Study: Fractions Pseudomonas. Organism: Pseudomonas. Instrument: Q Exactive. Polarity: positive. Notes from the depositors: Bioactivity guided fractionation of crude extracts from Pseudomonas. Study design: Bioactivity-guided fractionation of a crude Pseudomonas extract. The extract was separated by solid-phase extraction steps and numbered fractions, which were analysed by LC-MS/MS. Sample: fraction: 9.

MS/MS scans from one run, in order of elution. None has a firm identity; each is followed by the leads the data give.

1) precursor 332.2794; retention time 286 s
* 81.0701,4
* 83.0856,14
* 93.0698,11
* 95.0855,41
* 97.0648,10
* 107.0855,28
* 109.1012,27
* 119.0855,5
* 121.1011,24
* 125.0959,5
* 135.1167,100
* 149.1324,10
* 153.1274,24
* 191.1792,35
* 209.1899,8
Ion C18H38NO4+, likely [M+NH4]+ of C18H34O4; structure open.
Fragment ions: 81.0701: C6H9+ | 83.0856: C6H11+ | 93.0698: C7H9+ | 95.0855: C7H11+ | 97.0648: C6H9O+ | 107.0855: C8H11+ | 109.1012: C8H13+ | 119.0855: C9H11+ | 121.1011: C9H13+ | 125.0959: C8H13O+ | 135.1167: C10H15+ | 149.1324: C11H17+ | 153.1274: C10H17O+
Candidates for C18H34O4 [M+NH4]+, with the chance of each: CC(C)CC(C)(C#CC(C)(CC(C)C)OCCO)OCCO: 0.29 | none of these: 0.71

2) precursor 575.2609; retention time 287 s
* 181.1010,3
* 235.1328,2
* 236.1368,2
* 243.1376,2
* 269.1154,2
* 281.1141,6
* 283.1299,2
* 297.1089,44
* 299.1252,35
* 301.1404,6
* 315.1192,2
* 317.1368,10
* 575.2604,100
Ion formula probably C32H40NaO8+. This ion alone may not settle the call.
Fragment ions: 181.1010: C14H13+ | 235.1328: C14H19O3+ | 243.1376: C16H19O2+ | 269.1154: C15H18NaO3+ | 281.1141: C16H18NaO3+ | 283.1299: C16H20NaO3+ | 297.1089: C16H18NaO4+ | 299.1252: C16H20NaO4+ | 301.1404: C16H22NaO4+ | 315.1192: C16H20NaO5+ | 575.2604: precursor

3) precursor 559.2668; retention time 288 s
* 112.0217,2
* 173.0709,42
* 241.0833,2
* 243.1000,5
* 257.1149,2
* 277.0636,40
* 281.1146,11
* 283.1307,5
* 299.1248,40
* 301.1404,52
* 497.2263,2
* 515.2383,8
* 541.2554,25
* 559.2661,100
Ion C32H40NaO7+, likely [M+Na]+ of C32H40O7; structure open.
Fragment ions: 241.0833: C13H14NaO3+ | 257.1149: C14H18NaO3+ | 281.1146: C16H18NaO3+ | 283.1307: C16H20NaO3+ | 299.1248: C16H20NaO4+ | 301.1404: C16H22NaO4+ | 515.2383: C30H36NaO6+ | 541.2554: C32H38NaO6+ | 559.2661: precursor

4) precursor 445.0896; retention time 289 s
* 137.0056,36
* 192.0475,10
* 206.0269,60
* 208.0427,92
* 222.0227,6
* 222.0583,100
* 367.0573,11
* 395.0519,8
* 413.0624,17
Ion formula probably C21H21N2O5S2+.
Fragment ions: 137.0056: C7H5OS+ | 192.0475: C10H10NOS+ | 206.0269: C10H8NO2S+ | 208.0427: C10H10NO2S+ | 222.0227: C10H8NO3S+ | 222.0583: C11H12NO2S+ | 367.0573: C19H15N2O2S2+ | 395.0519: C20H15N2O3S2+ | 413.0624: C20H17N2O4S2+

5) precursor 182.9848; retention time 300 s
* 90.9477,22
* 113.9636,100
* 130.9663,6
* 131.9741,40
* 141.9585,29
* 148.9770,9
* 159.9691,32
Reads as iron adduct ion (FeC5H7N2O2+).

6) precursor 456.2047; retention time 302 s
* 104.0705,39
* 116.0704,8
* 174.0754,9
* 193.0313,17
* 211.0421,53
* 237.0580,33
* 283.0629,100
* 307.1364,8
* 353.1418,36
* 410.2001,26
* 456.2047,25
Precursor loses CH2O2 to 410.2001. Candidate ion formulas, none certain: C22H34NO7S+ 0.87. The first would be C22H33NO7S as [M+H]+. Assuming C22H34NO7S+: fragments: 410.2001 C21H32NO5S+, 353.1418 C18H25O5S+, 307.1364 C17H23O3S+, 283.0629 C13H15O5S+, 237.0580 C12H13O3S+, 211.0421 C10H11O3S+, 193.0313 C10H9O2S+, 174.0754 C7H12NO4+, 116.0704 C5H10NO2+, 104.0705 C4H10NO2+. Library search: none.

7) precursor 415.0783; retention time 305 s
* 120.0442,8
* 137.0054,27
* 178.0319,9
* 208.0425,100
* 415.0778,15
Ion formula probably C20H19N2O4S2+.
Fragment ions: 120.0442: C7H6NO+ | 137.0054: C7H5OS+ | 178.0319: C9H8NOS+ | 208.0425: C10H10NO2S+ | 415.0778: precursor

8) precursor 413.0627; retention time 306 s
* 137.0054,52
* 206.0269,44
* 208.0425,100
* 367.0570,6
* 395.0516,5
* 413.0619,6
Reads as iron adduct ion (FeC12H23NO11+).

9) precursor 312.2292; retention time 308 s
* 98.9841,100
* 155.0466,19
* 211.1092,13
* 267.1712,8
Ion C14H35NO4P+, likely [M+NH4]+ of C14H31O4P; structure open. Likely class: Organic phosphoric acids and derivatives.
Fragment ions: 98.9841: H4O4P+ | 155.0466: C4H12O4P+ | 211.1092: C8H20O4P+ | 267.1712: C12H28O4P+
Candidates for C14H31O4P [M+NH4]+, with the chance of each: dibutyl hexyl phosphate, CCCCCCOP(=O)(OCCCC)OCCCC: 0.11 | butyl ethyl octyl phosphate, CCCCCCCCOP(=O)(OCC)OCCCC: 0.04 | none of these: 0.85

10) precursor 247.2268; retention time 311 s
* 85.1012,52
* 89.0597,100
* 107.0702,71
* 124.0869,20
[M+H]+ of C14H30O3; a weak lead is 2-(2-decoxyethoxy)ethanol, CCCCCCCCCCOCCOCCO or something close to it. Likely class: Organooxygen compounds.
Fragment ions: 85.1012: C6H13+ | 107.0702: C4H11O3+
Candidates for C14H30O3 [M+H]+, with the chance of each: 2-(2-decoxyethoxy)ethanol, CCCCCCCCCCOCCOCCO: 0.61 | 2-[2-(8-methylnonoxy)ethoxy]ethanol, CC(C)CCCCCCCOCCOCCO: 0.05 | none of these: 0.34

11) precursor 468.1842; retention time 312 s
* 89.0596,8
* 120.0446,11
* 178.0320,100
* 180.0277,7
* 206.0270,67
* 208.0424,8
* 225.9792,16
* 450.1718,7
Ion formula probably C26H30NO5S+.
Fragment ions: 120.0446: C7H6NO+ | 178.0320: C9H8NOS+ | 206.0270: C10H8NO2S+ | 208.0424: C10H10NO2S+ | 450.1718: C26H28NO4S+
Candidates for C26H29NO5S [M+H]+, with the chance of each: CCOC(=O)CC1CCc2cc(OCCCOc3ccc(-c4nccs4)cc3OC)ccc21: 0.18 | none of these: 0.82

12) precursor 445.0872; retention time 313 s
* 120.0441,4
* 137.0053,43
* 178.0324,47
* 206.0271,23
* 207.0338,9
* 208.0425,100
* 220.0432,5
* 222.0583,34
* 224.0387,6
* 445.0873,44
Ion formula probably C21H21N2O5S2+.
Fragment ions: 120.0441: C7H6NO+ | 137.0053: C7H5OS+ | 178.0324: C9H8NOS+ | 206.0271: C10H8NO2S+ | 208.0425: C10H10NO2S+ | 220.0432: C11H10NO2S+ | 222.0583: C11H12NO2S+ | 445.0873: precursor

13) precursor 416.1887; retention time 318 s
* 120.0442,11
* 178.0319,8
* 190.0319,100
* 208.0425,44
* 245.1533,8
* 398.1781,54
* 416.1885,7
Precursor loses H2O to 398.1781. Candidate ion formulas, none certain: C17H31NNaO9+ 0.75; C23H30NO4S+ 0.21. The first would be C17H31NO9 as [M+Na]+. Assuming C17H31NNaO9+: fragments: 398.1781 C17H29NNaO8+, 245.1533 C16H21O2+, 208.0425 C4H11NNaO7+, 190.0319 C4H9NNaO6+, 178.0319 C3H9NNaO6+, 120.0442 C7H6NO+. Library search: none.

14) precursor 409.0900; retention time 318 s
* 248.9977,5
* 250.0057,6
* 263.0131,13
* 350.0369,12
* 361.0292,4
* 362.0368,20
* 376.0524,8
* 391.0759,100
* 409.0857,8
Candidate ion formulas, none certain: C20H20Cl2FN2O2+ 0.50. The first would be C20H19Cl2FN2O2 as [M+H]+. Assuming C20H20Cl2FN2O2+: assigned ions: 391.0759 C20H18Cl2FN2O+, 361.0292 C18H12Cl2FN2O+, 263.0131 C13H9Cl2N2+, 250.0057 C12H6ClFNO2+. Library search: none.

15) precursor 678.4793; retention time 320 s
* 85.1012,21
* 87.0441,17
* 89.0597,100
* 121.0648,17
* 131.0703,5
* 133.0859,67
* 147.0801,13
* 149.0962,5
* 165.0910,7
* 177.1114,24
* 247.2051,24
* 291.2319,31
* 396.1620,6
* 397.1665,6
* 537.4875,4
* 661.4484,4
[M+NH4]+ of C35H64O11; a weak lead is CCCCCCCCCc1ccc(OCCOCCOCCOCCOCCOCCOCCOCCOCCOCCO)cc1 or something close to it. Likely class: Phenol ethers.
Fragment ions: 85.1012: C6H13+ | 87.0441: C4H7O2+ | 89.0597: C4H9O2+ | 121.0648: C8H9O+ | 131.0703: C6H11O3+ | 133.0859: C6H13O3+ | 147.0801: C10H11O+ | 149.0962: C10H13O+ | 165.0910: C10H13O2+ | 177.1114: C8H17O4+ | 247.2051: C17H27O+ | 291.2319: C19H31O2+ | 537.4875: C34H65O4+ | 661.4484: C35H65O11+
Candidates for C35H64O11 [M+NH4]+, with the chance of each: CCCCCCCCCc1ccc(OCCOCCOCCOCCOCCOCCOCCOCCOCCOCCO)cc1: 0.18 | CCCCCCC(C)(C)c1ccc(OCCOCCOCCOCCOCCOCCOCCOCCOCCOCCO)cc1: 0.14 | CC(C)CC(C)CC(C)c1ccc(OCCOCCOCCOCCOCCOCCOCCOCCOCCOCCO)cc1: 0.06 | none of these: 0.62

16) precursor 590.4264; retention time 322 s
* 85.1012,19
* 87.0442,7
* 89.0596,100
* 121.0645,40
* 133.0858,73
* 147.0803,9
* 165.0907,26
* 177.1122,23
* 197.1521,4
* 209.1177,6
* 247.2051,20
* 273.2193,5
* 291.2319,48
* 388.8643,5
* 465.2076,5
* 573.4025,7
[M+NH4]+ of C31H56O9; a weak lead is CCCCCCCCCc1ccc(OCCOCCOCCOCCOCCOCCOCCOCCO)cc1 or something close to it. Likely class: Phenol ethers.
Fragment ions: 85.1012: C6H13+ | 87.0442: C4H7O2+ | 121.0645: C8H9O+ | 147.0803: C10H11O+ | 165.0907: C10H13O2+ | 209.1177: C12H17O3+ | 247.2051: C17H27O+ | 291.2319: C19H31O2+
Candidates for C31H56O9 [M+NH4]+, with the chance of each: CCCCCCCCCc1ccc(OCCOCCOCCOCCOCCOCCOCCOCCO)cc1: 0.30 | CCCCCCC(C)(C)c1ccc(OCCOCCOCCOCCOCCOCCOCCOCCO)cc1: 0.20 | none of these: 0.50

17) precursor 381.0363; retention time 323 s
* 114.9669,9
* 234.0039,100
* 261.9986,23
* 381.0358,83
Ion formula probably C19H13N2O3S2+.
Fragment ions: 114.9669: C4H3S2+ | 234.0039: C11H8NOS2+ | 261.9986: C12H8NO2S2+ | 381.0358: precursor

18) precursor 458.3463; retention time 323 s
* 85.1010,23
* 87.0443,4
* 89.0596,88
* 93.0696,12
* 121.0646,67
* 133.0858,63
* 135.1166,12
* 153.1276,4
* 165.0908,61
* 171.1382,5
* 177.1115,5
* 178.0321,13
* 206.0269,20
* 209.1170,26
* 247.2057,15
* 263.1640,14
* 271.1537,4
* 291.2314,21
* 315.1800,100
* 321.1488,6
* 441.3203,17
[M+NH4]+ of C25H44O6; a weak lead is CCCCCCCCCc1ccc(OCCOCCOCCOCCOCCO)cc1 or something close to it. Likely class: Benzene and substituted derivatives.
Fragment ions: 85.1010: C6H13+ | 87.0443: C4H7O2+ | 93.0696: C7H9+ | 121.0646: C8H9O+ | 135.1166: C10H15+ | 153.1276: C10H17O+ | 165.0908: C10H13O2+ | 171.1382: C10H19O2+ | 209.1170: C12H17O3+ | 247.2057: C17H27O+ | 271.1537: C14H23O5+ | 315.1800: C16H27O6+ | 441.3203: C25H45O6+
Candidates for C25H44O6 [M+NH4]+, with the chance of each: CCCCCCC(C)(C)c1ccc(OCCOCCOCCOCCOCCO)cc1: 0.28 | CCCCCCCCCc1ccc(OCCOCCOCCOCCOCCO)cc1: 0.14 | none of these: 0.58

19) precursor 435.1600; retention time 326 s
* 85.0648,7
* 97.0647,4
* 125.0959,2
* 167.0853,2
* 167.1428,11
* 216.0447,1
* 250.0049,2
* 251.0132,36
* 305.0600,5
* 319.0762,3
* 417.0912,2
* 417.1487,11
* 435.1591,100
Precursor loses H2O to 417.1487. Candidate ion formulas, none certain: C17H27N2O11+ 0.70; C23H29Cl2N2O2+ 0.20. The first would be C17H26N2O11 as [M+H]+. Assuming C17H27N2O11+: fragments: 417.1487 C17H25N2O10+, 319.0762 C11H15N2O9+, 305.0600 C10H13N2O9+, 251.0132 C6H7N2O9+, 167.1428 C11H19O+, 167.0853 C13H11+, 125.0959 C8H13O+, 97.0647 C6H9O+, 85.0648 C5H9O+. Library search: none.

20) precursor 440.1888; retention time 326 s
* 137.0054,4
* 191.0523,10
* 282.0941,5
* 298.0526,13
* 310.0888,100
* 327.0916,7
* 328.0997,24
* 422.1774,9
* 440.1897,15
Ion formula probably C25H30NO4S+.
Fragment ions: 137.0054: C7H5OS+ | 191.0523: C11H11OS+ | 282.0941: C17H16NOS+ | 298.0526: C16H12NO3S+ | 310.0888: C18H16NO2S+ | 328.0997: C18H18NO3S+ | 422.1774: C25H28NO3S+ | 440.1897: precursor

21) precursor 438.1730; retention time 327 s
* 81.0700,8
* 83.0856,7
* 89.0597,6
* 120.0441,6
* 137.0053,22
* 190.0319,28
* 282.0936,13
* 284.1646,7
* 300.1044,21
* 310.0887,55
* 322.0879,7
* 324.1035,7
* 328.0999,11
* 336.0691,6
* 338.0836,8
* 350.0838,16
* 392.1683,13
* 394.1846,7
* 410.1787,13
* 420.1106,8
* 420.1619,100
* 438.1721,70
Ion C25H28NO4S+, likely [M+H]+ of C25H27NO4S; structure open.
Fragment ions: 81.0700: C6H9+ | 83.0856: C6H11+ | 120.0441: C7H6NO+ | 137.0053: C7H5OS+ | 190.0319: C10H8NOS+ | 282.0936: C17H16NOS+ | 284.1646: C18H22NO2+ | 300.1044: C17H18NO2S+ | 310.0887: C18H16NO2S+ | 322.0879: C19H16NO2S+ | 324.1035: C19H18NO2S+ | 328.0999: C18H18NO3S+ | 336.0691: C19H14NO3S+ | 338.0836: C19H16NO3S+ | 350.0838: C20H16NO3S+ | 392.1683: C24H26NO2S+ | 394.1846: C24H28NO2S+ | 410.1787: C24H28NO3S+ | 420.1619: C25H26NO3S+ | 438.1721: precursor

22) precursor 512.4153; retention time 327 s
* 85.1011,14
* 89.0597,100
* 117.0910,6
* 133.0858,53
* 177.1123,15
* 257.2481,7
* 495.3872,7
[M+NH4]+ of C26H54O8; a weak lead is Dodecylheptaglycol, CCCCCCCCCCCCOCCOCCOCCOCCOCCOCCOCCO or something close to it. Likely class: Organooxygen compounds.
Fragment ions: 85.1011: C6H13+ | 89.0597: C4H9O2+ | 117.0910: C6H13O2+ | 133.0858: C6H13O3+ | 177.1123: C8H17O4+ | 257.2481: C16H33O2+ | 495.3872: C26H55O8+
Candidates for C26H54O8 [M+NH4]+, with the chance of each: Dodecylheptaglycol, CCCCCCCCCCCCOCCOCCOCCOCCOCCOCCOCCO: 0.69 | none of these: 0.31
